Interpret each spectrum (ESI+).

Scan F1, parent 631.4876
strong (>30%): 631.489 [C37H68NaO6+ precursor]
medium (5-30%): 327.253 [C19H35O4+] 349.239 [C21H33O4+] 155.143 [C10H19O+]
weak (<5%): 459.343 [C27H48NaO4+] 493.426 [C31H57O4+] 515.408 [C31H56NaO4+] 355.284 [C21H39O4+]
Result: Best ion formula, uncertain: C37H68NaO6+. RT 744 s.

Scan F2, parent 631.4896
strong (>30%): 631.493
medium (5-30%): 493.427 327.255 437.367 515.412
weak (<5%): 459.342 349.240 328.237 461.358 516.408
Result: The ion is C37H68NaO6+. This scan alone may not settle the call. RT 745 s.

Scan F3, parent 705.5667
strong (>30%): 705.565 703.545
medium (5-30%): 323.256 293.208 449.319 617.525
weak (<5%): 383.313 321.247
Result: Best ion formula, uncertain: C41H78NaO7+. This scan alone may not settle the call. RT 745 s.

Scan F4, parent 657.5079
strong (>30%): 657.507 [C39H70NaO6+ precursor]
medium (5-30%): 547.480 353.267 548.485 569.453 [C35H62NaO4+] 355.284 [C21H39O4+] 409.333 [C25H45O4+]
weak (<5%): 429.299 [C25H42NaO4+] 591.491 407.320
Result: The ion is C39H70NaO6+. Likely class: Glycerolipids. RT 753 s.

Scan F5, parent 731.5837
strong (>30%): 731.581 [C43H80NaO7+ precursor]
medium (5-30%): 321.240 [C18H34NaO3+] 729.564 531.400 [C31H56NaO5+]
weak (<5%): 503.368 [C29H52NaO5+] 322.245 411.347 [C25H47O4+]
Result: Best ion formula, uncertain: C43H80NaO7+. RT 764 s.

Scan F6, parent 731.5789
strong (>30%): 731.582 [C43H80NaO7+ precursor]
medium (5-30%): 321.239 [C18H34NaO3+] 729.564
weak (<5%): 559.431 [C33H60NaO5+] 322.246 503.366 587.463 [C35H64NaO5+] 531.400 [C31H56NaO5+] 411.341
Result: Best ion formula, uncertain: C43H80NaO7+. RT 765 s.

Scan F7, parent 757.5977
strong (>30%): 757.597 [C45H82NaO7+ precursor]
medium (5-30%): 755.582 321.243 [C20H33O3+] 475.343 [C29H47O5+]
Result: Best ion formula, uncertain: C45H82NaO7+. This scan alone may not settle the call. RT 768 s.

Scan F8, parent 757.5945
strong (>30%): 757.594 [C45H82NaO7+ precursor]
medium (5-30%): 321.241 475.339 [C27H48NaO5+] 755.586
weak (<5%): 476.347 293.209 [C16H30NaO3+] 619.519 641.514 [C39H70NaO5+]
Result: Best ion formula, uncertain: C45H82NaO7+. RT 769 s.

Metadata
Source given for the study: food fermentation metagenome
Mass spectrometer: maXis
Study design: Global FoodOmics study of food samples including chocolate, tea, egg, dairy and others from a plate of fermented or ethanol-extracted foods. Runs are different food items analysed by LC-MS/MS, plus solvent blanks and standards. The design is a survey of food types rather than a treatment comparison.
Sample metadata: extract: ethanol; method: C18 RP-UHPLC, positive mode, maXis Impact
Project: GFOP - Food - Plate6 chocolate tea egg
